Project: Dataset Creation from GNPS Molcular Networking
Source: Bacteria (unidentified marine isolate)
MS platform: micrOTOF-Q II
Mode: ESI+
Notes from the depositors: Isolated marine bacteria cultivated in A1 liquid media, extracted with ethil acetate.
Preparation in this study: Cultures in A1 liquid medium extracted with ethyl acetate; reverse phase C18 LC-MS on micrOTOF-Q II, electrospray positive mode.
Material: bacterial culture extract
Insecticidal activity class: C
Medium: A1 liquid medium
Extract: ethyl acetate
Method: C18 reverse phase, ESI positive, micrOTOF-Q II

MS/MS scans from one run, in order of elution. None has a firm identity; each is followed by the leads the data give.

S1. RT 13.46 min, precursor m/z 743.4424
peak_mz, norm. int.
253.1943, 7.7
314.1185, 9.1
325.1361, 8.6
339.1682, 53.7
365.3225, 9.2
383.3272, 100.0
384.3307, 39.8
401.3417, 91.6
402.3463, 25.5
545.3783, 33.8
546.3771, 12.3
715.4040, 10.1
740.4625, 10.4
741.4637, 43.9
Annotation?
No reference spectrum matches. No formula scored well. Precursor loses C2H4 to 715.4040.

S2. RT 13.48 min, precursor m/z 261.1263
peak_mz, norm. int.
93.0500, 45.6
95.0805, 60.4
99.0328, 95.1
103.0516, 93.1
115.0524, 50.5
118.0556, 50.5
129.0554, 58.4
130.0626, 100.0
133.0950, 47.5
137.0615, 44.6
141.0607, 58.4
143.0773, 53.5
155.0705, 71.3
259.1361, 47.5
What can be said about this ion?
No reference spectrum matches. No formula scored well.

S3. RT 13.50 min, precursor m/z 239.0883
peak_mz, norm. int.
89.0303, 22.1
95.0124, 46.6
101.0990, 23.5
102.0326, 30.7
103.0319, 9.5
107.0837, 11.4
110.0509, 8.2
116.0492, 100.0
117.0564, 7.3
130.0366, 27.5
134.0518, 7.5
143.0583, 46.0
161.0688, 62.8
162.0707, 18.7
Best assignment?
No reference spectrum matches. No formula scored well. Small ions: 116.0492 C8H6N+.

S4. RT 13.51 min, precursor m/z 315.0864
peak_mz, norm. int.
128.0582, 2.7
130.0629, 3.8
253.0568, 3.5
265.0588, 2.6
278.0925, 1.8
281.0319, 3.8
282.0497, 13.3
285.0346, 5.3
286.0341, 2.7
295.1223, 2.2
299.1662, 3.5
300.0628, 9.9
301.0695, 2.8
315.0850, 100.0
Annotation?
Ion C17H15O6+, likely [M+H]+ of C17H14O6; structure open.

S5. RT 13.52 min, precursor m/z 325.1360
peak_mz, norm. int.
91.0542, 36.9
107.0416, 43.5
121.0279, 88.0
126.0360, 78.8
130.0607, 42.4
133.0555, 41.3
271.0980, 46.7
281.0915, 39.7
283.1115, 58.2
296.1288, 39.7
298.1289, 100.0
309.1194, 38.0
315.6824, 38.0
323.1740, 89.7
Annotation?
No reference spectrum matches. No formula scored well. Small ions: 91.0542 C7H7+. Often a marker: 91.0542 (benzyl or tropylium); isomers are possible.

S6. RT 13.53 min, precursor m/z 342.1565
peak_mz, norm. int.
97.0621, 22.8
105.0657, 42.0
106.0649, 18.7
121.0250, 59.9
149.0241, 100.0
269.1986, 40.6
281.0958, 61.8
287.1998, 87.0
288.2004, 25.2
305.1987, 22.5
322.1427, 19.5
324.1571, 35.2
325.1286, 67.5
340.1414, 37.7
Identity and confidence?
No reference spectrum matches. No formula scored well. Precursor loses NH3 to 325.1286. Small ions: 106.0649 C7H8N+.

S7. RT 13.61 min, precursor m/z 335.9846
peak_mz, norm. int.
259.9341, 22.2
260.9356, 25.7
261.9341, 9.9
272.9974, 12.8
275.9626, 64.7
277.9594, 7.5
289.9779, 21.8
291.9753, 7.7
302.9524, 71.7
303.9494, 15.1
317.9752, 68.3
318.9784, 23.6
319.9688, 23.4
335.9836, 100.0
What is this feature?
Reads as inorganic or metal-containing ion.

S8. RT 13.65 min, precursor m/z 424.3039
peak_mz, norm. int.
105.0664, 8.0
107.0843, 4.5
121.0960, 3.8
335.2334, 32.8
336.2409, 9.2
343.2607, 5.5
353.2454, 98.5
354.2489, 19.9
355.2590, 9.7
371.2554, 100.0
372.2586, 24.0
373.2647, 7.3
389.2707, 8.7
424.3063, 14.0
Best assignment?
Ion C24H42NO5+, likely [M+NH4]+ of C24H38O5; structure open. Class: Steroids and steroid derivatives.
Fragment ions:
107.0843 = C8H11+
335.2334 = C24H31O+
343.2607 = C23H35O2+
353.2454 = C24H33O2+
371.2554 = C24H35O3+
424.3063 = C24H42NO5+ precursor
Candidates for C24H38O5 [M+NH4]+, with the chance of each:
7-Ketodeoxycholic acid, CC(CCC(=O)O)C1CCC2C3C(=O)CC4CC(O)CCC4(C)C3CC(O)C12C 30%
CC(CCC(=O)O)C1CCC2C3C(O)CC4CC(O)CCC4(C)C3C(=O)CC12C 4%
not listed 66%

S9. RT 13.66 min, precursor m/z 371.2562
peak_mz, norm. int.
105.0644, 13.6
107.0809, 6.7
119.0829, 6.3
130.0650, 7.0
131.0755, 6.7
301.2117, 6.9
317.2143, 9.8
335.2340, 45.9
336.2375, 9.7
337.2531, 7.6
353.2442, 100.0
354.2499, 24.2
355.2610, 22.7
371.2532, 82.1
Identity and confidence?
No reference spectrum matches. No formula scored well. Precursor loses H2O to 353.2442, 2 H2O to 335.2340. Small ions: 130.0650 C9H8N+, 105.0644 C3H9N2O2+.

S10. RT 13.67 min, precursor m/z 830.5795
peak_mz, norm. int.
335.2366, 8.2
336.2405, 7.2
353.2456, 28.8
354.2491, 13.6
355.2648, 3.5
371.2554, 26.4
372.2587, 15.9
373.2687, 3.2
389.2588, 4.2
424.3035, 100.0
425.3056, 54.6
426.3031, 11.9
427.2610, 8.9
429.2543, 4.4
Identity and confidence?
Ion formula probably C48H80NO10+. This ion alone may not settle the call.
Fragment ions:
335.2366 = C24H31O+
353.2456 = C24H33O2+
371.2554 = C24H35O3+
424.3035 = C24H42NO5+
426.3031 = C20H44NO8+
427.2610 = C30H35O2+
429.2543 = C33H33+

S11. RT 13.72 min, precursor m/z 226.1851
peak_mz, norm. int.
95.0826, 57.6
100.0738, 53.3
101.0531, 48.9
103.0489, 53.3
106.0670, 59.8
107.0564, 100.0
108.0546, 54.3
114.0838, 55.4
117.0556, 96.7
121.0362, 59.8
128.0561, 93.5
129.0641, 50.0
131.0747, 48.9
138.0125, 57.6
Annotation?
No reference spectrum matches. No formula scored well.

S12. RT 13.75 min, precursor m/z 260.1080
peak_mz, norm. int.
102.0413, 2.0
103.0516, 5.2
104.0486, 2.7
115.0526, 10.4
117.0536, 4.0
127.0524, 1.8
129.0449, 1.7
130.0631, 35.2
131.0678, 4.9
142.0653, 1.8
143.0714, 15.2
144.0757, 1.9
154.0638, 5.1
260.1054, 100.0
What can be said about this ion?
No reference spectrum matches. No formula scored well. Small ions: 142.0653 C10H8N+, 117.0536 C5H9O3+, 104.0486 C7H6N+.

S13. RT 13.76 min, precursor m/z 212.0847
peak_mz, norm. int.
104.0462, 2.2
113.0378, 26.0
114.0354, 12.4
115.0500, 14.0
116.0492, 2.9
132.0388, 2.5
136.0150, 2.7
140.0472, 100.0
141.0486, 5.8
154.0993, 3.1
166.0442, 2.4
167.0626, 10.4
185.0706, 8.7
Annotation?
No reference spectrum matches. No formula scored well. Precursor loses CH3NO to 167.0626.

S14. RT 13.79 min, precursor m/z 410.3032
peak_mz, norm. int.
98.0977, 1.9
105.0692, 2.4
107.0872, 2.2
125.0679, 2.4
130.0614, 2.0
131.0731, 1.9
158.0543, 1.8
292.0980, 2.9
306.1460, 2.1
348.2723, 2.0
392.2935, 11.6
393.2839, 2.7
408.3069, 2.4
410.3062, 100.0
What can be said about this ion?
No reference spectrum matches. Candidate ion formulas, none certain: C20H45NO5P+ (39% of fragment height). Small ions: 105.0692 C8H9+.

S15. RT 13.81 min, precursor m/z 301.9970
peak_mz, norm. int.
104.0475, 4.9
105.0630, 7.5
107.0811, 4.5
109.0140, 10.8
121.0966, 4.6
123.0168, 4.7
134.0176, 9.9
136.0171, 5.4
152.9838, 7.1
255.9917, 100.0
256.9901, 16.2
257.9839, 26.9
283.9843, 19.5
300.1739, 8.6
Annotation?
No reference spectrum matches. No formula scored well. Precursor loses H2O to 283.9843, CH2O2 to 255.9917.
